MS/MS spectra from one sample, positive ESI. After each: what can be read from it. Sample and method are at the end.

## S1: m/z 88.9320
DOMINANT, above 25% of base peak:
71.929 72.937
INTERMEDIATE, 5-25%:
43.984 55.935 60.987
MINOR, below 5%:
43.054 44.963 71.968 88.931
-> Reads as inorganic or metal-containing ion. (p = 0.80).

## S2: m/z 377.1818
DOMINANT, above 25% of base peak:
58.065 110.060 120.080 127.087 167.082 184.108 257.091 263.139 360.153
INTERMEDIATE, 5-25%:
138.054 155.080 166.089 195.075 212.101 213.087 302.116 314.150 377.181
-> C18H25N4O5+; most likely C18H24N4O5 as [M+H]+. No structure assigned. (p = 0.86).
Fragment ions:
- m/z 377.181 precursor
- m/z 360.153 C18H22N3O5+ (loss of NH3)
- m/z 314.150 C17H20N3O3+ (loss of CH5NO2)
- m/z 263.139 C14H19N2O3+ (loss of C4H6N2O2)
- m/z 257.091 C14H13N2O3+ (loss of C4H12N2O2)
- m/z 213.087 C9H13N2O4+ (loss of C9H12N2O)
- m/z 184.108 C8H14N3O2+ (loss of C10H11NO3)
- m/z 167.082 C8H11N2O2+
- m/z 138.054 C7H8NO2+
- m/z 127.087 C6H11N2O+
- m/z 120.080 C8H10N+
- m/z 110.060 C6H8NO+
- m/z 58.065 C3H8N+

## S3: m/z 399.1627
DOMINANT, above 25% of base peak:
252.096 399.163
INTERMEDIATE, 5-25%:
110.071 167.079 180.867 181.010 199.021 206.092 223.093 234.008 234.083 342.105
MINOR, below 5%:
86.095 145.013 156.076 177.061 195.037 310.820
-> Tentative composition C18H24N4NaO5+. Another ion of the same compound would help confirm this. (p = 0.74).
Fragment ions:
- m/z 399.163 precursor
- m/z 342.105 C15H17N3NaO5+ (loss of C3H7N)
- m/z 252.096 C9H15N3NaO4+ (loss of C9H9NO)
- m/z 206.092 C10H12N3O2+ (loss of C8H12NNaO3)
- m/z 199.021 C6H5N3O5+•
- m/z 195.037 C6H8N2NaO4+
- m/z 181.010 C6H6NaO5+
- m/z 177.061 C4H9N4O4+
- m/z 167.079 C6H12N2NaO2+
- m/z 156.076 C6H10N3O2+
- m/z 110.071 C5H8N3+

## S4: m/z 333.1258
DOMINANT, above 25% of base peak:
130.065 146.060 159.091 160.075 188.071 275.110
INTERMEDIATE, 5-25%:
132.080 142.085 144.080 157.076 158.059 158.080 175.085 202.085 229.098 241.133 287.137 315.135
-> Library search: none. No confident formula. Low-mass fragments fit 159.091 C10H11N2+, 157.076 C10H9N2+, 144.080 C10H10N+, 132.080 C9H10N+, 130.065 C9H8N+. Commonly read as 159.091 (tryptophan immonium), 130.065 (indole methylene), though other structures fit.

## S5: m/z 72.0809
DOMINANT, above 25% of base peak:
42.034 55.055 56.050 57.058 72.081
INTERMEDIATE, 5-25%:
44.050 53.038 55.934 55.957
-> C4H10N+; most likely C4H9N as [M+H]+. No structure assigned. (p = 0.97).
Fragment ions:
- m/z 72.081 precursor
- m/z 56.050 C3H6N+ (loss of CH4)
- m/z 55.055 C4H7+ (loss of NH3)
- m/z 44.050 C2H6N+ (loss of C2H4)
- m/z 42.034 C2H4N+ (loss of C2H6)

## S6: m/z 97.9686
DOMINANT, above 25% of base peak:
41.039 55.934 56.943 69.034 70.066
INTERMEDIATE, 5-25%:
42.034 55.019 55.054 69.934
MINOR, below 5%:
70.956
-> Reads as inorganic or metal-containing ion. (p = 0.80).

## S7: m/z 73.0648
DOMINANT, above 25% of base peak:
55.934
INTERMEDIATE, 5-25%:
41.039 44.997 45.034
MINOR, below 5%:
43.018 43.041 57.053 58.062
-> C4H9O+; most likely C4H8O as [M+H]+. No structure assigned.

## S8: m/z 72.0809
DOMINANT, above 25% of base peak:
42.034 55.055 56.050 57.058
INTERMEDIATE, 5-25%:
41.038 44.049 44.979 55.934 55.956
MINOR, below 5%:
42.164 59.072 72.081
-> C4H10N+; most likely C4H9N as [M+H]+. No structure assigned. (p = 0.97).
Fragment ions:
- m/z 72.081 precursor
- m/z 56.050 C3H6N+ (loss of CH4)
- m/z 55.055 C4H7+ (loss of NH3)
- m/z 44.049 C2H6N+ (loss of C2H4)
- m/z 42.034 C2H4N+ (loss of C2H6)
- m/z 41.038 C3H5+ (loss of CH5N)

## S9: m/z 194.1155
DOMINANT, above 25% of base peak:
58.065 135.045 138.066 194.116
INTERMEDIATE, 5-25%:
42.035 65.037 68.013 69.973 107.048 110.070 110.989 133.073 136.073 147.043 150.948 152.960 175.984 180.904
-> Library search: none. No confident formula. Low-mass fragments fit 138.066 C6H8N3O+, 68.013 C3H2NO+, 58.065 C3H8N+.

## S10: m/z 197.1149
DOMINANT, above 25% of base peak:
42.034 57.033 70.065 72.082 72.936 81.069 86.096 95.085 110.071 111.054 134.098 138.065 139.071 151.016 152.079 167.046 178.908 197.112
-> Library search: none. No confident formula. Low-mass fragments fit 138.065 C6H8N3O+, 110.071 C5H8N3+, 95.085 C7H11+, 86.096 C5H12N+, 81.069 C6H9+, 57.033 C3H5O+. Commonly read as 110.071 (histidine immonium), 86.096 (leucine or isoleucine immonium), though other structures fit.

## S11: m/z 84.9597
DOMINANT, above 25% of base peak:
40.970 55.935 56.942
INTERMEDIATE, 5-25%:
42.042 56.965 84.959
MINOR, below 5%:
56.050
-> Reads as inorganic or metal-containing ion. (p = 0.80).

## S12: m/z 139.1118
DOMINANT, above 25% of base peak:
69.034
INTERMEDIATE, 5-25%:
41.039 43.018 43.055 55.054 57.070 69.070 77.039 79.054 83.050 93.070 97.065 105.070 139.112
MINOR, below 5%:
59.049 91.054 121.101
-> [M+H]+ of C9H14O; best candidate, uncertain: Isophorone, CC1=CC(=O)CC(C)(C)C1. Class: Organooxygen compounds. (p = 0.62).
Fragment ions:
- m/z 139.112 precursor
- m/z 121.101 C9H13+ (loss of H2O)
- m/z 105.070 C8H9+ (loss of CH6O)
- m/z 97.065 C6H9O+ (loss of C3H6)
- m/z 93.070 C7H9+ (loss of C2H6O)
- m/z 91.054 C7H7+ (loss of C2H8O)
- m/z 83.050 C5H7O+ (loss of C4H8)
- m/z 79.054 C6H7+ (loss of C3H8O)
- m/z 77.039 C6H5+ (loss of C3H10O)
- m/z 69.070 C5H9+ (loss of C4H6O)
- m/z 69.034 C4H5O+ (loss of C5H10)
- m/z 59.049 C3H7O+ (loss of C6H8)
- m/z 57.070 C4H9+ (loss of C5H6O)
- m/z 55.054 C4H7+ (loss of C5H8O)
- m/z 43.055 C3H7+ (loss of C6H8O)
- m/z 43.018 C2H3O+ (loss of C7H12)
- m/z 41.039 C3H5+ (loss of C6H10O)
Candidates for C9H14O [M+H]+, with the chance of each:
- Isophorone, CC1=CC(=O)CC(C)(C)C1 (62%)
- 4-ethyl-3,4-dimethylcyclopent-2-en-1-one, CCC1(C)CC(=O)C=C1C (8%)
- 2-ethylidene-4,4-dimethylcyclopentan-1-one, CC=C1CC(C)(C)CC1=O (5%)
- 5-ethyl-3-methylcyclohex-2-en-1-one, CCC1CC(=O)C=C(C)C1 (4%)
- 3,6-dimethylcyclohept-2-en-1-one, CC1=CC(=O)CC(C)CC1 (4%)
- other (17%)

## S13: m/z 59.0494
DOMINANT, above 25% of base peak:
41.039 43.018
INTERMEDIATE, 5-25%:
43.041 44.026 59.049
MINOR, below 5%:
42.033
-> Tentative composition C3H7O+. (p = 0.50).
Fragment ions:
- m/z 59.049 precursor
- m/z 43.018 C2H3O+ (loss of CH4)
- m/z 41.039 C3H5+ (loss of H2O)
Candidates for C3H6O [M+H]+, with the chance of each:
- Propanal, CCC=O (17%)
- other (83%)

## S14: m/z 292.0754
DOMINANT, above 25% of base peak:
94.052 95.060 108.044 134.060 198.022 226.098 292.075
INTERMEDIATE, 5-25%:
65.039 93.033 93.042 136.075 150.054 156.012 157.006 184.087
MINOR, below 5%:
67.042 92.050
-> [M+H]+ of C13H13N3O3S, probably CC(=O)Nc1ccc(S(=O)(=O)Nc2ccccn2)cc1. Class: Benzene and substituted derivatives. (p = 0.82).
Fragment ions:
- m/z 292.075 precursor
- m/z 226.098 C13H12N3O+ (loss of H2O2S)
- m/z 198.022 C8H8NO3S+ from *S(=O)(=O)c1ccc(NC(C)=O)cc1
- m/z 184.087 C11H10N3+ (loss of C2H4O3S)
- m/z 157.006 C5H5N2O2S+ from *S(=O)(=O)Nc1ccccn1
- m/z 156.012 C6H6NO2S+ (loss of C7H8N2O)
- m/z 150.054 C8H8NO2+ (loss of C5H6N2OS)
- m/z 136.075 C8H10NO+ from *c1ccc(NC(C)=O)cc1
- m/z 134.060 C8H8NO+ from *c1ccc(NC(C)=O)cc1
- m/z 108.044 C6H6NO+ (loss of C7H8N2O2S)
- m/z 95.060 C5H7N2+ from *Nc1ccccn1
- m/z 94.052 C5H6N2+•
- m/z 93.033 C6H5O+ (loss of C7H9N3O2S)
- m/z 65.039 C5H5+
Candidates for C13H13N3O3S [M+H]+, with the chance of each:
- CC(=O)Nc1ccc(S(=O)(=O)Nc2ccccn2)cc1 (82%)
- other (18%)

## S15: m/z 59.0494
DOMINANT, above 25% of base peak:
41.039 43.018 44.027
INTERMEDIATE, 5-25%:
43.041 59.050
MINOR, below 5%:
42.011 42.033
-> Tentative composition C3H7O+. (p = 0.50).
Fragment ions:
- m/z 59.050 precursor
- m/z 43.018 C2H3O+ (loss of CH4)
- m/z 41.039 C3H5+ (loss of H2O)
Candidates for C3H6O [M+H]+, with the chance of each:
- Propanal, CCC=O (17%)
- other (83%)

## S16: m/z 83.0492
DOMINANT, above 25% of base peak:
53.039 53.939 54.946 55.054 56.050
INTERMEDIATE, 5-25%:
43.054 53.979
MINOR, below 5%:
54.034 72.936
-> C5H7O+; most likely C5H6O as [M+H]+. No structure assigned. (p = 0.84).
Fragment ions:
- m/z 55.054 C4H7+ (loss of CO)
- m/z 53.039 C4H5+ (loss of CH2O)

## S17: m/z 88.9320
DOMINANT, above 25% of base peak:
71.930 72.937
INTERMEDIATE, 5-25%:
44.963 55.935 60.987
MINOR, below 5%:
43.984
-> Reads as inorganic or metal-containing ion. (p = 0.80).

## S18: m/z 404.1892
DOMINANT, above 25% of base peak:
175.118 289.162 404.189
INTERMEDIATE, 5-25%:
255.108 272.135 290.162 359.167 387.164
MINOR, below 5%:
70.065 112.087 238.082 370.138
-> [M+H]+ of C14H25N7O7; a weak lead is Asp-Asn-Arg, NC(=O)CC(NC(=O)C(N)CC(=O)O)C(=O)NC(CCCN=C(N)N)C(=O)O or something close to it. (p = 0.52).
Fragment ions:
- m/z 404.189 precursor
- m/z 359.167 C13H23N6O6+ (loss of CH3NO)
- m/z 289.162 C10H21N6O4+ (loss of C4H5NO3)
- m/z 272.135 C10H18N5O4+ (loss of C4H8N2O3)
- m/z 255.108 C10H15N4O4+ (loss of C4H11N3O3)
- m/z 238.082 C10H12N3O4+ (loss of C4H14N4O3)
- m/z 175.118 C6H15N4O2+
- m/z 112.087 C5H10N3+
Candidates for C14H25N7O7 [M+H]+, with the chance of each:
- Asp-Asn-Arg, NC(=O)CC(NC(=O)C(N)CC(=O)O)C(=O)NC(CCCN=C(N)N)C(=O)O (52%)
- other (48%)

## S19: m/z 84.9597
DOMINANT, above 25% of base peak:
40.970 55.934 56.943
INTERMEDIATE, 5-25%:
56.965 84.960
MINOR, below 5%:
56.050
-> Reads as inorganic or metal-containing ion. (p = 0.80).

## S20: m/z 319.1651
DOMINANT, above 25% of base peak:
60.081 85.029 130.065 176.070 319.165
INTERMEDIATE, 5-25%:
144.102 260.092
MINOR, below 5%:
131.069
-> [M+H]+ of C17H22N2O4; best candidate, uncertain: C[N+](C)(C)CC(CC(=O)[O-])OC(=O)Cc1c[nH]c2ccccc12. Class: Indoles and derivatives. (p = 0.63).
Fragment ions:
- m/z 319.165 precursor
- m/z 260.092 C14H14NO4+ (loss of C3H9N)
- m/z 176.070 C10H10NO2+ (loss of C7H13NO2)
- m/z 144.102 C7H14NO2+ (loss of C10H9NO2)
- m/z 130.065 C9H8N+ (loss of C8H15NO4)
- m/z 85.029 C4H5O2+
- m/z 60.081 C3H10N+
Candidates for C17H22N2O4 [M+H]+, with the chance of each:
- C[N+](C)(C)CC(CC(=O)[O-])OC(=O)Cc1c[nH]c2ccccc12 (63%)
- other (37%)

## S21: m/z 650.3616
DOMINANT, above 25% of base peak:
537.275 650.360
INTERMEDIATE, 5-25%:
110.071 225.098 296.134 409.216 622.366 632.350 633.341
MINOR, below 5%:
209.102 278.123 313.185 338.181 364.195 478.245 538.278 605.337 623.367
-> Tentative composition C29H48N9O8+. Class: Carboxylic acids and derivatives. (p = 0.69).
Fragment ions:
- m/z 650.360 precursor
- m/z 632.350 C29H46N9O7+ (loss of H2O)
- m/z 622.366 C28H48N9O7+ (loss of CO)
- m/z 605.337 C28H45N8O7+ (loss of CH3NO)
- m/z 537.275 C23H37N8O7+ (loss of C6H11NO)
- m/z 409.216 C13H29N8O7+
- m/z 313.185 C13H29O8+
- m/z 225.098 C9H13N4O3+
- m/z 110.071 C5H8N3+

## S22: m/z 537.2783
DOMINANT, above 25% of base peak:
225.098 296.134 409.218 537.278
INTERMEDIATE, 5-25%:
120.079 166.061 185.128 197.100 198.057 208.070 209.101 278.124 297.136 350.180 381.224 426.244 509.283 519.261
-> C23H37N8O7+; most likely C23H36N8O7 as [M+H]+. No structure assigned. (p = 0.85).
Fragment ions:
- m/z 537.278 precursor
- m/z 509.283 C22H37N8O6+ (loss of CO)
- m/z 426.244 C18H32N7O5+ (loss of C5H5NO2)
- m/z 409.218 C18H29N6O5+ (loss of C5H8N2O2)
- m/z 381.224 C17H29N6O4+ (loss of C6H8N2O3)
- m/z 296.134 C12H18N5O4+
- m/z 225.098 C9H13N4O3+
- m/z 209.101 C8H17O6+
- m/z 208.070 C7H8N6O2+•
- m/z 185.128 C9H17N2O2+
- m/z 166.061 C7H8N3O2+

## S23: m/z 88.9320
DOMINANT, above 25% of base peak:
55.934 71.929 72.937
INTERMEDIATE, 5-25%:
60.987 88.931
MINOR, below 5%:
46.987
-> Reads as inorganic or metal-containing ion. (p = 0.80).

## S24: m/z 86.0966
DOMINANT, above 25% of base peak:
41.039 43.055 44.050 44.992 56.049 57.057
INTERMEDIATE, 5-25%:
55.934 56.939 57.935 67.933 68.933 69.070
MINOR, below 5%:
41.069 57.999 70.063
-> C5H12N+; most likely C5H11N as [M+H]+. No structure assigned. (p = 0.84).
Fragment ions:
- m/z 69.070 C5H9+ (loss of NH3)
- m/z 56.049 C3H6N+ (loss of C2H6)
- m/z 44.050 C2H6N+ (loss of C3H6)
- m/z 43.055 C3H7+ (loss of C2H5N)
- m/z 41.039 C3H5+ (loss of C2H7N)
Candidates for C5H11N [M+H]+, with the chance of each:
- 1-propylaziridine, CCCN1CC1 (5%)
- 3-methylbutan-1-imine, CC(C)CC=N (5%)
- pentan-2-imine, CCCC(C)=N (4%)
- other (86%)

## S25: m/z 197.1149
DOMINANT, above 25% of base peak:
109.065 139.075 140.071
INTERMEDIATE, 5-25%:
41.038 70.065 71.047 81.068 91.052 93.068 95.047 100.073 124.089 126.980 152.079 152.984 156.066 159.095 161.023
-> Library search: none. No confident formula. Low-mass fragments fit 41.038 C3H5+.

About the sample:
Organism or sample type: Homo sapiens
Instrument: 6545 Q-TOF LC/MS
Study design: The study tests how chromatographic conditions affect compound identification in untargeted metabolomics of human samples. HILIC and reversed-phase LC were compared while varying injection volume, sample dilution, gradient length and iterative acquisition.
Dose: 30 uL injection
Data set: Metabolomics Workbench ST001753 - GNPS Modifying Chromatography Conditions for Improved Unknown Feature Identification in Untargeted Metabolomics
